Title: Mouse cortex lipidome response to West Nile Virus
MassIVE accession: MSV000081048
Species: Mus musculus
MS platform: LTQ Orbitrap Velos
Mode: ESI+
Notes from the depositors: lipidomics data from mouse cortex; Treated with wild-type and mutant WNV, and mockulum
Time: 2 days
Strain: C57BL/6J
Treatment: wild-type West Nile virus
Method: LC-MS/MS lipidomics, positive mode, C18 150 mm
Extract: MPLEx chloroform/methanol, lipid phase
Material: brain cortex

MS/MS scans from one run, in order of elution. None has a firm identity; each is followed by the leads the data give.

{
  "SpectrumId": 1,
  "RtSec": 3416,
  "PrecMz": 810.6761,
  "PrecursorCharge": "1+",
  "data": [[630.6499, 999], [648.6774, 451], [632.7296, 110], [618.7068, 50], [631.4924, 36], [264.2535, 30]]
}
The ion is C48H92NO8+. A better scan would help confirm this.

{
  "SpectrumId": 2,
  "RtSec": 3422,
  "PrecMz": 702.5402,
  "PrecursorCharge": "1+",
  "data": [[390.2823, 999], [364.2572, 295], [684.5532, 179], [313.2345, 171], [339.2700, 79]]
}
Ion formula probably C39H77NO7P+. A better scan would help confirm this.

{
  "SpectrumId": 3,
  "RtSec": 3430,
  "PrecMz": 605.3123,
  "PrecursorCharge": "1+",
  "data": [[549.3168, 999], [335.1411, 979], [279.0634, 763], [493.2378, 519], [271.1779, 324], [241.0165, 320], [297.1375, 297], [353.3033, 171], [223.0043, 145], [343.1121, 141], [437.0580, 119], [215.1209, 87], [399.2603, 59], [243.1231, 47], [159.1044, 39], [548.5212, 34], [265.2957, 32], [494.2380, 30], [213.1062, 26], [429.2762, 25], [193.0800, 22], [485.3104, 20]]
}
The ion is C33H51O6P2+. A better scan would help confirm this.

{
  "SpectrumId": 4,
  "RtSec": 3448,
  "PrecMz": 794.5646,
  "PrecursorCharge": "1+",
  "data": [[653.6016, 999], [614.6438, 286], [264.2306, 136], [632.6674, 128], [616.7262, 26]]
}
Ion formula probably C45H81NO8P+. A better scan would help confirm this.

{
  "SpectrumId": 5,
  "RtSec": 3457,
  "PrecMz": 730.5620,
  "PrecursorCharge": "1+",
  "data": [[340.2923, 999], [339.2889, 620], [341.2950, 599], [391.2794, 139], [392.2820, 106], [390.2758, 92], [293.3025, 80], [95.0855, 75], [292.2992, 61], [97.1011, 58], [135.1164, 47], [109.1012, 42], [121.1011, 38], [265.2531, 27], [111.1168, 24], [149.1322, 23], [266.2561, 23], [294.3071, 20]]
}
Fragments with one fitting formula: 97.1011 C7H13+, 95.0855 C7H11+. No confident formula. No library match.

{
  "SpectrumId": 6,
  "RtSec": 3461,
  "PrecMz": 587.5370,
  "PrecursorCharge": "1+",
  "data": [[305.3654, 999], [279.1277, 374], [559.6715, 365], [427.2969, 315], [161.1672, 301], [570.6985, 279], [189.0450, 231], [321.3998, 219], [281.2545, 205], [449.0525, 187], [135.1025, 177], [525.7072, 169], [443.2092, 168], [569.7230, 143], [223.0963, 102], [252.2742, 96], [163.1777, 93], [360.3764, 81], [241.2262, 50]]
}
Ion formula probably C39H71O3+. A better scan would help confirm this. Much of the strong signal is not assigned to this ion.

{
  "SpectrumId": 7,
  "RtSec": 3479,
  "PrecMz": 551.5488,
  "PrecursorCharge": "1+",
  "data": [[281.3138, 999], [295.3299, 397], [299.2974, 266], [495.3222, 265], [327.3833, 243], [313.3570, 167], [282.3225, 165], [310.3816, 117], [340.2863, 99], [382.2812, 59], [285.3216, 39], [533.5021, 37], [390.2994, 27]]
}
The ion is C35H71N2O2+. A better scan would help confirm this. Much of the strong signal is not assigned to this ion.

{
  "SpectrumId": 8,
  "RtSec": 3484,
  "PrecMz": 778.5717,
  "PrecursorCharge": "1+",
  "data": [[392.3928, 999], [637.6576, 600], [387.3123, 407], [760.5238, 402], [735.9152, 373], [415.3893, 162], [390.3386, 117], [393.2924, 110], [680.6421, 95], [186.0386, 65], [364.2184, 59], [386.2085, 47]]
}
The ion is C45H81NO7P+. A better scan would help confirm this.

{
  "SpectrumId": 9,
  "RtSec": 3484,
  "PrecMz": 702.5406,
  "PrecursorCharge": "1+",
  "data": [[364.2257, 999], [390.2542, 494], [392.2939, 460, "C20H43NO4P+"], [684.5101, 325, "C39H73O7P+•"], [339.2714, 222], [313.2191, 92], [311.2639, 81], [393.0240, 31]]
}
Ion formula probably C39H77NO7P+.

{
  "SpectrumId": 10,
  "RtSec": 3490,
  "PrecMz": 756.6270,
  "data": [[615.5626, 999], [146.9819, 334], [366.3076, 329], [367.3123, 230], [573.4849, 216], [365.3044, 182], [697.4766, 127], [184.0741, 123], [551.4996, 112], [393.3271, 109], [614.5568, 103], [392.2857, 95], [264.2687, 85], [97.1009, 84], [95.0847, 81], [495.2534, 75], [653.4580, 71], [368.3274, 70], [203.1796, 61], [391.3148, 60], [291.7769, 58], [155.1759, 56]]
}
Fragments with one fitting formula: 97.1009 C7H13+, 95.0847 C7H11+. No confident formula. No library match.

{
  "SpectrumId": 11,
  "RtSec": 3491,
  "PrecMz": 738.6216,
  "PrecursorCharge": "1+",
  "data": [[558.6079, 999], [264.2676, 445, "C18H34N+"], [576.5867, 272], [559.4974, 74], [560.6545, 63], [546.5924, 57], [265.3199, 41]]
}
Probably HexCer 38:1;O2, C44H85NO8, as [M+H-H2O]+.

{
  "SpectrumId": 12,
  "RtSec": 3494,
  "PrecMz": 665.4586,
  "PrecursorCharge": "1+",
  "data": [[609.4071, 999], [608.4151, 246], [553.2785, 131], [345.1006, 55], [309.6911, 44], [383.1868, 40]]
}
[M+H]+ of C42H63O4P; best candidate, uncertain: Tris(2,4-di-tert-butylphenyl)phosphate, CC(C)(C)c1ccc(OP(=O)(Oc2ccc(C(C)(C)C)cc2C(C)(C)C)Oc2ccc(C(C)(C)C)cc2C(C)(C)C)c(C(C)(C)C)c1. What was isolated is the M+2 isotope of that ion.

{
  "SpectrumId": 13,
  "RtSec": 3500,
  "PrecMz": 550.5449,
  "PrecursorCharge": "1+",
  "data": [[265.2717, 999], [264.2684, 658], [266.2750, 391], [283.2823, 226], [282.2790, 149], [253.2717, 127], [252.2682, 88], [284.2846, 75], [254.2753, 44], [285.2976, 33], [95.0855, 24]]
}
The ion is C36H70NO2+. What was isolated is the M+2 isotope of that ion.

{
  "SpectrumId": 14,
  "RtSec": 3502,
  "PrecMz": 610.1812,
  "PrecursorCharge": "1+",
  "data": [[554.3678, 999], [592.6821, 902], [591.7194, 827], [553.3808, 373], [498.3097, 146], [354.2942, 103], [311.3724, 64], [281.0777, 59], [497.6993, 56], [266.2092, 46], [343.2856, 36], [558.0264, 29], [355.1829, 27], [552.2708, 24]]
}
Reads as siloxane background ion. A better scan would help confirm this.

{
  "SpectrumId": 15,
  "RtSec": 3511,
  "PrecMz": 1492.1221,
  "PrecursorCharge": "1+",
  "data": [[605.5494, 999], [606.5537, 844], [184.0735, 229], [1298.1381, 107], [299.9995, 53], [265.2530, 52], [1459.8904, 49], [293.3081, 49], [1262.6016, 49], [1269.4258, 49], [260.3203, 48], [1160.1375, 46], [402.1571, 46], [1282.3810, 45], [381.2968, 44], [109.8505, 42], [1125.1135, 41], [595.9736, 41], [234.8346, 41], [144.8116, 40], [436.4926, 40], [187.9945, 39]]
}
Ion formula probably C82H161N2O16P2+. This ion alone may not settle the call. Much of the strong signal is not assigned to this ion.
